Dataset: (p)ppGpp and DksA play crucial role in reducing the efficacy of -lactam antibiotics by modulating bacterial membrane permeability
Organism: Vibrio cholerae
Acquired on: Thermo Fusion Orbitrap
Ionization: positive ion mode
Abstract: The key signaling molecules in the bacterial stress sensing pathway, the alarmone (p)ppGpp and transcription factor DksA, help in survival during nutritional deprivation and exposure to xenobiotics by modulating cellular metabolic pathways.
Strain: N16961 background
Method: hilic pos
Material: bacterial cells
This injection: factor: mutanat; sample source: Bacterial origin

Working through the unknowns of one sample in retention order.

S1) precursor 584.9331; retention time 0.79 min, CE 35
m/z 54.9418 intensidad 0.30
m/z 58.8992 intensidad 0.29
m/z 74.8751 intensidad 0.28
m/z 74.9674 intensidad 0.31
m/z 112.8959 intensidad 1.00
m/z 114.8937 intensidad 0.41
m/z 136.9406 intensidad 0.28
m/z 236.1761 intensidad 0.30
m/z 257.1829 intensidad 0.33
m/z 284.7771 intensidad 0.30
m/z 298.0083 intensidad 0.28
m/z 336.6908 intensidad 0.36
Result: Likely inorganic or metal-containing ion.

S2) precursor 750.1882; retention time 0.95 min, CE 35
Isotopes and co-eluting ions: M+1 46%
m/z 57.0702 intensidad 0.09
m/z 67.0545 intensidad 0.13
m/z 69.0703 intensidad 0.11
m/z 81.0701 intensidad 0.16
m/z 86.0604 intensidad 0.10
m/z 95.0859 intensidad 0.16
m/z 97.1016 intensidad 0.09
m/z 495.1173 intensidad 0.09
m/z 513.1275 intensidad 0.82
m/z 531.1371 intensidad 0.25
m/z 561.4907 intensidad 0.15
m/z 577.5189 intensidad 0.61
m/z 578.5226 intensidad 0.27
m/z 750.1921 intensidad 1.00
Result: Unknown.

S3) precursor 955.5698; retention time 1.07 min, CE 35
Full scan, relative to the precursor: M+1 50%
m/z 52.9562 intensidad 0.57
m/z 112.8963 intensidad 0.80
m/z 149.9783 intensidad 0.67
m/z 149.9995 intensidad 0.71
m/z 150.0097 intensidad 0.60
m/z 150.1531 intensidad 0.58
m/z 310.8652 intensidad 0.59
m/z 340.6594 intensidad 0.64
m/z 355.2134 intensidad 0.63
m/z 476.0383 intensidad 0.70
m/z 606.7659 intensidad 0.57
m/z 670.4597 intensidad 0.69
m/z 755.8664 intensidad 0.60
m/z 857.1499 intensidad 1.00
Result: Best ion formula, uncertain: C56H84KO10+. This ion alone may not settle the call. Some main peaks are unassigned, so the spectrum may be mixed.

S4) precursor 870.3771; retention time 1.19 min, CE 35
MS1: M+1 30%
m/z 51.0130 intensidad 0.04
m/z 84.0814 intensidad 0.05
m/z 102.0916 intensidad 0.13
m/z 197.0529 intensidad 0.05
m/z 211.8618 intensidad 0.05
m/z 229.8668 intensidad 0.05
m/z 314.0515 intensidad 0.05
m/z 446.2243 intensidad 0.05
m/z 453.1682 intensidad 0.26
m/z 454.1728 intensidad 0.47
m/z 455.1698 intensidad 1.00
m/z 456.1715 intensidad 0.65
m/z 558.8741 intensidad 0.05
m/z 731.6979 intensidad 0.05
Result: Not annotated.

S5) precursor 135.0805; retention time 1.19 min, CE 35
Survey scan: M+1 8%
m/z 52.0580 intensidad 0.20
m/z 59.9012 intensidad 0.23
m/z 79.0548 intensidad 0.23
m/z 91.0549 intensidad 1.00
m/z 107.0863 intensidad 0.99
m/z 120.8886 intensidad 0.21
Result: Ion C9H11O+, likely [M+H]+ of C9H10O; structure open.
Structure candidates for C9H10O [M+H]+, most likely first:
- 26% Cinnamic alcohol, OCC=Cc1ccccc1
- 6% 2,4-Dimethylbenzaldehyde, Cc1ccc(C=O)c(C)c1
- 68% not listed
Assigned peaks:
- 79.0548 = C6H7+
- 91.0549 = C7H7+
- 107.0863 = C8H11+

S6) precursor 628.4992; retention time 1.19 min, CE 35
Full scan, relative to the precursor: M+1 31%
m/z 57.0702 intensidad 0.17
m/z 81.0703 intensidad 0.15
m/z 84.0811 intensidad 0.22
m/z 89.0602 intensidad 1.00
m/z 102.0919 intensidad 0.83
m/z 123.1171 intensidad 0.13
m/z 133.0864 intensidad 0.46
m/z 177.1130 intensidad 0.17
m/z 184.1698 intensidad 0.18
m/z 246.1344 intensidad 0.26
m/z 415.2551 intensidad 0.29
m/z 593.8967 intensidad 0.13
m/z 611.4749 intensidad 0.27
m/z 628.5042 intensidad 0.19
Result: Best ion formula, uncertain: C32H70NO10+.
Assigned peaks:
- 57.0702 = C4H9+
- 81.0703 = C6H9+
- 89.0602 = C4H9O2+
- 123.1171 = C9H15+
- 133.0864 = C6H13O3+
- 177.1130 = C8H17O4+
- 184.1698 = C11H22NO+
- 246.1344 = C11H20NO5+
- 415.2551 = C18H39O10+
- 611.4749 = C32H67O10+
- 628.5042 = C32H70NO10+ (precursor)

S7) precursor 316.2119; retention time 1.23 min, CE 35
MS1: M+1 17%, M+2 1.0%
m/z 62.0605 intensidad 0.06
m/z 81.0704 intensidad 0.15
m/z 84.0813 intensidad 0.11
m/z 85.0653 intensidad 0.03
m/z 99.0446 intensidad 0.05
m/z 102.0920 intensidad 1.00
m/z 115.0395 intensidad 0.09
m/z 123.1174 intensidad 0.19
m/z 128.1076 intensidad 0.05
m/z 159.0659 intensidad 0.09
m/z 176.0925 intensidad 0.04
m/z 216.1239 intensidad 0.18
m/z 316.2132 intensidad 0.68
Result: [M+H]+ of C16H29NO5; a weak lead is COC(=O)CCC(=O)OCCN1C(C)(C)CC(O)CC1(C)C or something close to it.
Structure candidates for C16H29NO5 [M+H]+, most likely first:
- 32% COC(=O)CCC(=O)OCCN1C(C)(C)CC(O)CC1(C)C
- 6% C=C(CC(=O)OC)OOCCN1C(C)(C)CC(O)CC1(C)C
- 5% COC(=O)CCC(=O)OCCN1C(C)(C)CCC(O)C1(C)C
- 3% COC(=O)CCC(=O)OC1CC(C)(C)N(CCO)C(C)(C)C1 (in silico)
- 54% not listed
Assigned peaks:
- 62.0605 = C2H8NO+
- 81.0704 = C6H9+
- 84.0813 = C5H10N+
- 99.0446 = C5H7O2+
- 102.0920 = C5H12NO+
- 115.0395 = C5H7O3+
- 123.1174 = C9H15+
- 128.1076 = C7H14NO+
- 159.0659 = C7H11O4+
- 216.1239 = C10H18NO4+
- 316.2132 = C16H30NO5+ (precursor)

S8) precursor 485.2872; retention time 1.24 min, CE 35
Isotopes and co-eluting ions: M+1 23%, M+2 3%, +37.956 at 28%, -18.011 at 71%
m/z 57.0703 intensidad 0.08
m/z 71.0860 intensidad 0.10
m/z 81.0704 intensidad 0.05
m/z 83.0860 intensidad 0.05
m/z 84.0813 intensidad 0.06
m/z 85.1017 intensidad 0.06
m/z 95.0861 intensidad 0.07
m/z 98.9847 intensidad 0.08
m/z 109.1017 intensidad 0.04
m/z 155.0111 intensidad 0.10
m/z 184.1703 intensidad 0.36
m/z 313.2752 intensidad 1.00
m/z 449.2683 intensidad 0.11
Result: A weak lead: LPG 16:0, C22H45O9P, [M+H]+.
Assigned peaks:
- 57.0703 = C4H9+
- 71.0860 = C5H11+
- 81.0704 = C6H9+
- 83.0860 = C6H11+
- 85.1017 = C6H13+
- 95.0861 = C7H11+
- 98.9847 = H4O4P+
- 155.0111 = C3H8O5P+
- 313.2752 = C19H37O3+
- 449.2683 = C22H42O7P+

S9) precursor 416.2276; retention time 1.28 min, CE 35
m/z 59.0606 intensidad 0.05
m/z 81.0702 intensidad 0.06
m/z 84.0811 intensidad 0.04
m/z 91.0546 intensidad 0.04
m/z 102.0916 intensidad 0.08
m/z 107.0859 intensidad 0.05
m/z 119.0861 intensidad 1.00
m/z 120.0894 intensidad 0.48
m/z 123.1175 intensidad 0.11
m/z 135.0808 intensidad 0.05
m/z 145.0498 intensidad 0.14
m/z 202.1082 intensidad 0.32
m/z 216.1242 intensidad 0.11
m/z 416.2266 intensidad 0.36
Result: Unknown. The spectrum may be mixed.

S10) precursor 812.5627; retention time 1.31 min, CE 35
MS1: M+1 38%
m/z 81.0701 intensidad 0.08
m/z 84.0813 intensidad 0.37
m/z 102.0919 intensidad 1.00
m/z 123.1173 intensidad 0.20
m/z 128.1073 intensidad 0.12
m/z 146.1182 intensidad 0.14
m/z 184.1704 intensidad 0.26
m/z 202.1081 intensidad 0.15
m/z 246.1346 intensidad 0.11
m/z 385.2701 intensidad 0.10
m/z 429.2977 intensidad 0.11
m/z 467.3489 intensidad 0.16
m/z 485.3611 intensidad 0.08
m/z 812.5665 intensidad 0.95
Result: No confident match or formula.

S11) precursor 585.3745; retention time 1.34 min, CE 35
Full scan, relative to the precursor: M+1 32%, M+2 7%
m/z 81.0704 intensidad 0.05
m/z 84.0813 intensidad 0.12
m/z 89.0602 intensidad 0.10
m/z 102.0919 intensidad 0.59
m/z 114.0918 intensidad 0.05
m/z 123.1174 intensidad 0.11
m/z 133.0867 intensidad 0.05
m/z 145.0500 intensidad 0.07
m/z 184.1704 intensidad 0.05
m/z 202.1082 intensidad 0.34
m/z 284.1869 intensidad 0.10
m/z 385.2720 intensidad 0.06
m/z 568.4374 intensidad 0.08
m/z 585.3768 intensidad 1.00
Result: Best ion formula, uncertain: C30H53N2O9+.
Structure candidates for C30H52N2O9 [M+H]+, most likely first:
- 10% CC1(C)CC(OC(=O)CCC(=O)OC2CC(C)(C)N(CCOC(=O)CCC(=O)O)C(C)(C)C2)CC(C)(C)N1CCO (in silico)
- 90% not listed
Assigned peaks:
- 81.0704 = C6H9+
- 84.0813 = C5H10N+
- 89.0602 = C4H9O2+
- 102.0919 = C5H12NO+
- 114.0918 = C6H12NO+
- 123.1174 = C9H15+
- 133.0867 = C6H13O3+
- 145.0500 = C6H9O4+
- 184.1704 = C11H22NO+
- 202.1082 = C9H16NO4+
- 284.1869 = C15H26NO4+
- 385.2720 = C20H37N2O5+
- 585.3768 = C30H53N2O9+ (precursor)

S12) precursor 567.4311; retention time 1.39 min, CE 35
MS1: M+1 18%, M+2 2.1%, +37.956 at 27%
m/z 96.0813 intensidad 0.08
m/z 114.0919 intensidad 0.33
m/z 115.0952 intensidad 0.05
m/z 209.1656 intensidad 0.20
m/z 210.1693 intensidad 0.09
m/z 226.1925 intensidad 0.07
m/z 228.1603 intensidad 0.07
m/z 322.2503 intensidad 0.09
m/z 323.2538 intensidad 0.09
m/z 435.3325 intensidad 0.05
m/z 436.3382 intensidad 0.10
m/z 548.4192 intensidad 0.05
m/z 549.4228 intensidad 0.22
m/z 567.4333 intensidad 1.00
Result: Tentatively O=C1CCCCCNC(=O)CCCCCNC(=O)CCCCCNC(=O)CCCCCNC(=O)CCCCCN1 (C30H55N5O5, [M+H]+). The selected precursor is its M+1 isotope peak.

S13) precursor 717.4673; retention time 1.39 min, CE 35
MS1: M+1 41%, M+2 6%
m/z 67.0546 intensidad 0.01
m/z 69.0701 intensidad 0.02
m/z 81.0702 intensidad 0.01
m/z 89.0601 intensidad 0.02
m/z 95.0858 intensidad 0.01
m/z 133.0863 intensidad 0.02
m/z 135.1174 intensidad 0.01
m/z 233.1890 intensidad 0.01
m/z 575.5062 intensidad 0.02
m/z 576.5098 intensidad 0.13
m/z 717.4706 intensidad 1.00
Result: Best ion formula, uncertain: C36H66KN6O6+. This ion alone may not settle the call.

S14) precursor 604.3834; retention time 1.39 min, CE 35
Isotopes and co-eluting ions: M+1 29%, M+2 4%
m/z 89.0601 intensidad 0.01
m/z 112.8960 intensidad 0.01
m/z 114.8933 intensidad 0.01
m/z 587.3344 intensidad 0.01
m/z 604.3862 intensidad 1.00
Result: Best ion formula, uncertain: C30H55KN5O5+. This ion alone may not settle the call.

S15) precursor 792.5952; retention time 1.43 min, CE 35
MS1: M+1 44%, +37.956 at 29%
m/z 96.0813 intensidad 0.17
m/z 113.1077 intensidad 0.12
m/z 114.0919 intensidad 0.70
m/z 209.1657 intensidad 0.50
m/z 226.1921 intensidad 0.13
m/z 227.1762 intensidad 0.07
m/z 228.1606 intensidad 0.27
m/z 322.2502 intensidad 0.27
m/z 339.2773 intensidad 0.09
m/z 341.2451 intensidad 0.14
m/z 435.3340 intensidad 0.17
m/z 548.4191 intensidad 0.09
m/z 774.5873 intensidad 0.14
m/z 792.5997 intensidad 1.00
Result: Precursor loses H2O to 774.5873.

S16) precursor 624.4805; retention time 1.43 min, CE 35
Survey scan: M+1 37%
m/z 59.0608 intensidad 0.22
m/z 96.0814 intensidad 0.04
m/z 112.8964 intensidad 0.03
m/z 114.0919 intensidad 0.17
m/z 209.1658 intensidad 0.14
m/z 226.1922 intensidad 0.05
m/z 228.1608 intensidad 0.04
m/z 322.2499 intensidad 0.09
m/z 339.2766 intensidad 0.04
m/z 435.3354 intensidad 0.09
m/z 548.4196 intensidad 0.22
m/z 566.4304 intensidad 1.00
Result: Best ion formula, uncertain: C32H62N7O5+. This ion alone may not settle the call.
Assigned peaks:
- 59.0608 = C2H7N2+
- 114.0919 = C6H12NO+
- 209.1658 = C12H21N2O+
- 226.1922 = C12H24N3O+
- 322.2499 = C18H32N3O2+
- 435.3354 = C24H43N4O3+
- 548.4196 = C30H54N5O4+
- 566.4304 = C30H56N5O5+

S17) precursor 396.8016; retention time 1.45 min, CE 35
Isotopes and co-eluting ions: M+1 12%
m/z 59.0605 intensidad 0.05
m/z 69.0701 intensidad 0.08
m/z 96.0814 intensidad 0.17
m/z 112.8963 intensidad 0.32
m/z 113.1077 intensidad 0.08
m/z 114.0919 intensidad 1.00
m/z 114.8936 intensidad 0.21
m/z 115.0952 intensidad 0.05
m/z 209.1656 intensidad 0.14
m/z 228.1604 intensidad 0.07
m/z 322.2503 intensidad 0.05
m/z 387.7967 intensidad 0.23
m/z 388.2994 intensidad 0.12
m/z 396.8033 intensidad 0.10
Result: Likely multiply charged ion. This ion alone may not settle the call.

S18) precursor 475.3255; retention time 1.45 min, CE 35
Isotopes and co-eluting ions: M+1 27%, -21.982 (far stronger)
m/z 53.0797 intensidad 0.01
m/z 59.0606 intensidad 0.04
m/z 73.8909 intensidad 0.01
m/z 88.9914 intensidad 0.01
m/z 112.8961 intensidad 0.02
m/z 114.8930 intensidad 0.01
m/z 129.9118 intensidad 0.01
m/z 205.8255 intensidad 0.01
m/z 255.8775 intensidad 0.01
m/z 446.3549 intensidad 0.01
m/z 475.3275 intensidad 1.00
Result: Best ion formula, uncertain: C24H44N4NaO4+. This ion alone may not settle the call.

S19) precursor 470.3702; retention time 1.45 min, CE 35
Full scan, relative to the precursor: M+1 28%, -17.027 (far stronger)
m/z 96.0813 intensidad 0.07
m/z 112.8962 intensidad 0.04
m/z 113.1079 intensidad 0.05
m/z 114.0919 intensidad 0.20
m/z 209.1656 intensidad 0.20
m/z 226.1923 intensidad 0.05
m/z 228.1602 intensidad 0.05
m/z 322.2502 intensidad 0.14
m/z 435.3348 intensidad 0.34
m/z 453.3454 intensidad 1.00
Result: Tentatively O=C1CCCCCNC(=O)CCCCCNC(=O)CCCCCNC(=O)CCCCCN1 (C24H44N4O4, [M+NH4]+).
Structure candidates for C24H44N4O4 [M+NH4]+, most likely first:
- 63% O=C1CCCCCNC(=O)CCCCCNC(=O)CCCCCNC(=O)CCCCCN1
- 37% not listed
Assigned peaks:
- 96.0813 = C6H10N+
- 113.1079 = C6H13N2+
- 114.0919 = C6H12NO+
- 209.1656 = C12H21N2O+
- 226.1923 = C12H24N3O+
- 228.1602 = C12H22NO3+
- 322.2502 = C18H32N3O2+
- 435.3348 = C24H43N4O3+
- 453.3454 = C24H45N4O4+

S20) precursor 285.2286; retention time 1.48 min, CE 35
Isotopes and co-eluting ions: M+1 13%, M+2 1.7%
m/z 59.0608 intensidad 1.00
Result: Formula candidates: C14H29N4O2+ 0.47.

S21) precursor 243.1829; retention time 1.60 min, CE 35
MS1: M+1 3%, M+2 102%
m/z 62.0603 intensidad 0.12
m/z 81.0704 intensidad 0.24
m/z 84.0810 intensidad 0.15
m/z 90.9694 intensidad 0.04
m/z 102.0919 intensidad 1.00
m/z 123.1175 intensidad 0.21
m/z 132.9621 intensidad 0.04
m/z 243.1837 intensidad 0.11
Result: No annotation.

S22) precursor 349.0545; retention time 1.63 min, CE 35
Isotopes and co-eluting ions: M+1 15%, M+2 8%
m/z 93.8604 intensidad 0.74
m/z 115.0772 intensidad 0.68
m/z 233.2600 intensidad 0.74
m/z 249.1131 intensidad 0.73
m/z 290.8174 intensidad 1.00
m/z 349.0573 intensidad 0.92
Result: Ion formula C12H14KN4O6+; adduct and structure open. This ion alone may not settle the call. Some main peaks are unassigned, so the spectrum may be mixed.

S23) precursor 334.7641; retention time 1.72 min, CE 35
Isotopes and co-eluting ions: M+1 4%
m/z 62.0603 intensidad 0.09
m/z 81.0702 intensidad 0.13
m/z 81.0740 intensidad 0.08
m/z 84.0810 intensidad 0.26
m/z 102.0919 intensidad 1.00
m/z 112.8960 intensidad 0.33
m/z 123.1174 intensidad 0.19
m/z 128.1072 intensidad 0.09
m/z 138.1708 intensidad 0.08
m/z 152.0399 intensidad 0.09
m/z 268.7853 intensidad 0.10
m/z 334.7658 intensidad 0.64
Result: No annotation.

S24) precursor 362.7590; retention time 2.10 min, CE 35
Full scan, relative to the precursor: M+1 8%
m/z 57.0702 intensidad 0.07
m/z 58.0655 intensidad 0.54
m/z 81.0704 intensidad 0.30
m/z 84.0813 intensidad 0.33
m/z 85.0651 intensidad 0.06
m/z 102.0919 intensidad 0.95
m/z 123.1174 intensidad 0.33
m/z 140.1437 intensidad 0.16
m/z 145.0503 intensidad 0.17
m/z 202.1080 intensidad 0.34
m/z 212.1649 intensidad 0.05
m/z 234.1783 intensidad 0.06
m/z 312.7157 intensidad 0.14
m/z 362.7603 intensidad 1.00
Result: Likely multiply charged ion. This ion alone may not settle the call.

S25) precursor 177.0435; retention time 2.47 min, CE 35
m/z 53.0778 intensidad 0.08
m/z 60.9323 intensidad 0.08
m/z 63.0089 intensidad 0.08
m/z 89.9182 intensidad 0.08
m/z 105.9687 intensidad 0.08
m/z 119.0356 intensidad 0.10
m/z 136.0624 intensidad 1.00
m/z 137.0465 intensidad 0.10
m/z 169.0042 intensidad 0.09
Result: Unassigned.

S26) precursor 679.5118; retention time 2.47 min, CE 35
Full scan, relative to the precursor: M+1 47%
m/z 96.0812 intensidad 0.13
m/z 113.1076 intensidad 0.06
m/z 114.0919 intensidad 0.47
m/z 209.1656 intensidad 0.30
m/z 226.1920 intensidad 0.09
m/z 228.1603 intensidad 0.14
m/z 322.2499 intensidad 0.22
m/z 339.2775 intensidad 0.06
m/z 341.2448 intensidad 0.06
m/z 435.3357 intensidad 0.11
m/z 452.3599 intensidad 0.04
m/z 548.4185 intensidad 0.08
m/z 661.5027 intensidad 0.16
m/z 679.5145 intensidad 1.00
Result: Best ion formula, uncertain: C36H67N6O6+. This scan alone may not settle the call.
Assigned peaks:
- 96.0812 = C6H10N+
- 113.1076 = C6H13N2+
- 114.0919 = C6H12NO+
- 209.1656 = C12H21N2O+
- 226.1920 = C12H24N3O+
- 228.1603 = C12H22NO3+
- 322.2499 = C18H32N3O2+
- 339.2775 = C18H35N4O2+
- 341.2448 = C18H33N2O4+
- 435.3357 = C24H43N4O3+
- 548.4185 = C30H54N5O4+
- 661.5027 = C36H65N6O5+
- 679.5145 = C36H67N6O6+ (precursor)

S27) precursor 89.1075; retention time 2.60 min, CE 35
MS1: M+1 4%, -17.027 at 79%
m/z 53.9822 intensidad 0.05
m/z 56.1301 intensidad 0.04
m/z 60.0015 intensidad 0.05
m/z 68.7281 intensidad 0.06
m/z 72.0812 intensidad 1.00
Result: Ion C4H13N2+, likely [M+H]+ of C4H12N2; structure open.
Structure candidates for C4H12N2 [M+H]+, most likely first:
- 37% Putrescine, NCCCCN
- 5% 1,1-Dimethylethylenediamine, CN(C)CCN
- 4% N-Ethylethylenediamine, CCNCCN
- 54% not listed
Assigned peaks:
- 72.0812 = C4H10N+

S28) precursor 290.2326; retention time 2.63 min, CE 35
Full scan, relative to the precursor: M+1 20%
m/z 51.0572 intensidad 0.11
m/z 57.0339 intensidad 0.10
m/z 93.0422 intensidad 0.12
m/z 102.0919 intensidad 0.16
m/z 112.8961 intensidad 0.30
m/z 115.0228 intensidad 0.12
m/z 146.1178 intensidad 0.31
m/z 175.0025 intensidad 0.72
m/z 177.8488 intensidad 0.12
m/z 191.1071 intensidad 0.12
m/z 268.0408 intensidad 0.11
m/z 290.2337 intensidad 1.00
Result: No confident match or formula.

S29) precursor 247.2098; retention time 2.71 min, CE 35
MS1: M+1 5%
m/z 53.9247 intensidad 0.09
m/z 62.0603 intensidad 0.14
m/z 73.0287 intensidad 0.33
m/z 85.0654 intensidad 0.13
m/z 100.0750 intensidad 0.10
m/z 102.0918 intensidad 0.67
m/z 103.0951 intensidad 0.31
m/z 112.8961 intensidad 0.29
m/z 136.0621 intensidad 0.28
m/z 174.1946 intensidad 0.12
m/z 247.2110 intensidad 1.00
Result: Ion C13H28NO3+, likely [M+H]+ of C13H27NO3; structure open. The selected precursor is its M+1 isotope peak.
